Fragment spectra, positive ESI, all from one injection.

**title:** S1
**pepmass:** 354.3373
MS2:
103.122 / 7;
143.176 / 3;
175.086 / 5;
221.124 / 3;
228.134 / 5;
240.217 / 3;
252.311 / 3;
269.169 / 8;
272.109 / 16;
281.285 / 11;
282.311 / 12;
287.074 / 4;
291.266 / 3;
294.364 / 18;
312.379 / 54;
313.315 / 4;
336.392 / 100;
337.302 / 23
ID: Best ion formula, uncertain: C22H44NO2+. Some main peaks are unassigned, so the spectrum may be mixed. RT = 31.8 min

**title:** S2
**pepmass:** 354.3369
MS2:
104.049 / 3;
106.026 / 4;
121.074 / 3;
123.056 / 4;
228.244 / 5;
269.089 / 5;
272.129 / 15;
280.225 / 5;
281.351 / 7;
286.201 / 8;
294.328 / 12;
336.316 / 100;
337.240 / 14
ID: Best ion formula, uncertain: C22H44NO2+. Some main peaks are unassigned, so the spectrum may be mixed. RT = 31.6 min

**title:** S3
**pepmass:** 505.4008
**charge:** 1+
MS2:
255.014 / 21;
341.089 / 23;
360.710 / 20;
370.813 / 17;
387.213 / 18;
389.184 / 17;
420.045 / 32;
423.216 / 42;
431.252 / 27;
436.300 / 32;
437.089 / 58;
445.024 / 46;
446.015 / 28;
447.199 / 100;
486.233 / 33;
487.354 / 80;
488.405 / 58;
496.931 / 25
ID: Best ion formula, uncertain: C30H53N2O4+. A better scan would help confirm this. Some main peaks are unassigned, so the spectrum may be mixed. RT = 31.7 min

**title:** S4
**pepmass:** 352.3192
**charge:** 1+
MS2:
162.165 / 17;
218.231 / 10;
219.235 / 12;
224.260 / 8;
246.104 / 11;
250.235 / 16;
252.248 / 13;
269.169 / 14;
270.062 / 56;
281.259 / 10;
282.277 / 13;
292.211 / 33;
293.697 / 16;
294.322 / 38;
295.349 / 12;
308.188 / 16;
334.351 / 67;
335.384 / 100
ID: Ion formula C20H43NNaO2+; adduct and structure open. This ion alone may not settle the call. Some main peaks are unassigned, so the spectrum may be mixed. RT = 31.7 min

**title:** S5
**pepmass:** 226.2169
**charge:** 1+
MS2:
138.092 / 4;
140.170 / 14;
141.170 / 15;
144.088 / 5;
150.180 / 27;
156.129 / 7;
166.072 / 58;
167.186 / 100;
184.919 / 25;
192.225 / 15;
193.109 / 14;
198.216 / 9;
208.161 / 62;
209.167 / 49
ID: Best ion formula, uncertain: C14H28NO+. A better scan would help confirm this. Some main peaks are unassigned, so the spectrum may be mixed. RT = 31.5 min

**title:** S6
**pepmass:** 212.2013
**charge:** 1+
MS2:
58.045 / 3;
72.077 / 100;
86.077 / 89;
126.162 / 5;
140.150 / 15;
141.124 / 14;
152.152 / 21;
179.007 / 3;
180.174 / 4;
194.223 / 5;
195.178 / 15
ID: Best ion formula, uncertain: C13H26NO+. A better scan would help confirm this. Some main peaks are unassigned, so the spectrum may be mixed. RT = 31.5 min

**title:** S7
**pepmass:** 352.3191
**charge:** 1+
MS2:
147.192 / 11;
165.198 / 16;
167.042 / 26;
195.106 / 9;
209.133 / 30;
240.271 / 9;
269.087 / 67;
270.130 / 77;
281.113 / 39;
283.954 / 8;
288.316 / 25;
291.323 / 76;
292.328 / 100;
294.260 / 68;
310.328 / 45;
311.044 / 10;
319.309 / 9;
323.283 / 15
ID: Best ion formula, uncertain: C20H43NNaO2+. This ion alone may not settle the call. Some main peaks are unassigned, so the spectrum may be mixed. RT = 31.5 min

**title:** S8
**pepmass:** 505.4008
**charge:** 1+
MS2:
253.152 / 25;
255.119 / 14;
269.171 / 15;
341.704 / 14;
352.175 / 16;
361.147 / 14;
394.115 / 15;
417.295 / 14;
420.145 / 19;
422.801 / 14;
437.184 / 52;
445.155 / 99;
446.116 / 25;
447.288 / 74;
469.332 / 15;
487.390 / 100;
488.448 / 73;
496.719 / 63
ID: Best ion formula, uncertain: C30H53N2O4+. Some main peaks are unassigned, so the spectrum may be mixed. RT = 31.5 min

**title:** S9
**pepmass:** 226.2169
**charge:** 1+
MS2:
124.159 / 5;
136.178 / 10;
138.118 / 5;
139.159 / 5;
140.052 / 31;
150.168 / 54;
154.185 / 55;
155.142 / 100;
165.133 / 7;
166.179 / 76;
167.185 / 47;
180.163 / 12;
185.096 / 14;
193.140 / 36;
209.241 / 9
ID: Best ion formula, uncertain: C14H28NO+. A better scan would help confirm this. Some main peaks are unassigned, so the spectrum may be mixed. RT = 31.7 min

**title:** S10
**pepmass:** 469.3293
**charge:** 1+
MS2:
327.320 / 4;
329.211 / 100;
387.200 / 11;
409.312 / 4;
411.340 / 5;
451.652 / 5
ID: Best ion formula, uncertain: C28H46NaO4+. A better scan would help confirm this. Estimated probability 0.84. RT = 31.6 min.
Peak assignments: 329.211 C21H29O3+

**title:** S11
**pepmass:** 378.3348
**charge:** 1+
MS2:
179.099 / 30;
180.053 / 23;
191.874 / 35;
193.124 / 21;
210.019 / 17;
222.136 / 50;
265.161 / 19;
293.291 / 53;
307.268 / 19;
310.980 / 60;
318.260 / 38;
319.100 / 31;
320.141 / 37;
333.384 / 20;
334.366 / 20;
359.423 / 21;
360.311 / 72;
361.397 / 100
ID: Best ion formula, uncertain: C22H45NNaO2+. This ion alone may not settle the call. Some main peaks are unassigned, so the spectrum may be mixed. RT = 31.7 min

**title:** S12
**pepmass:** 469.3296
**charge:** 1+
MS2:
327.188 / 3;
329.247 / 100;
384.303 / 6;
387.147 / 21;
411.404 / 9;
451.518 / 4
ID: Ion C28H46NaO4+, likely [M+Na]+ of C28H46O4; structure open. A better scan would help confirm this. Estimated probability 0.71. RT = 31.7 min.
Peak assignments: 329.247 C22H33O2+

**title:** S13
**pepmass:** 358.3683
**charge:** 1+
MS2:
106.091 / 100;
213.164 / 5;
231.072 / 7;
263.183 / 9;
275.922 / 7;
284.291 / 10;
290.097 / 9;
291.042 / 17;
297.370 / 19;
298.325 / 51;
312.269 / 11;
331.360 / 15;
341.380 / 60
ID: Ion formula C22H48NO2+; adduct and structure open. Some main peaks are unassigned, so the spectrum may be mixed. RT = 31.6 min

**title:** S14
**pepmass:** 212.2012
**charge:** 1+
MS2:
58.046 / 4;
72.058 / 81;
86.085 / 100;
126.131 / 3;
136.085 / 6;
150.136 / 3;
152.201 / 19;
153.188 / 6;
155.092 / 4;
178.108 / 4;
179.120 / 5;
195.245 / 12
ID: Best ion formula, uncertain: C13H26NO+. A better scan would help confirm this. Some main peaks are unassigned, so the spectrum may be mixed. RT = 31.7 min

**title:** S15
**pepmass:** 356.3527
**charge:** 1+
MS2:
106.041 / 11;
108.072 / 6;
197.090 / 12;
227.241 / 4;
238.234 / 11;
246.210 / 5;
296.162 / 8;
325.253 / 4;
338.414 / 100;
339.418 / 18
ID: Best ion formula, uncertain: C22H46NO2+. Some main peaks are unassigned, so the spectrum may be mixed. RT = 31.6 min

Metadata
Organism: Homo sapiens
Instrument: LTQ Orbitrap Velos
Time: 48 h
Strain: HEK293T
Treatment: viral protein N plasmid
Material: cells
Data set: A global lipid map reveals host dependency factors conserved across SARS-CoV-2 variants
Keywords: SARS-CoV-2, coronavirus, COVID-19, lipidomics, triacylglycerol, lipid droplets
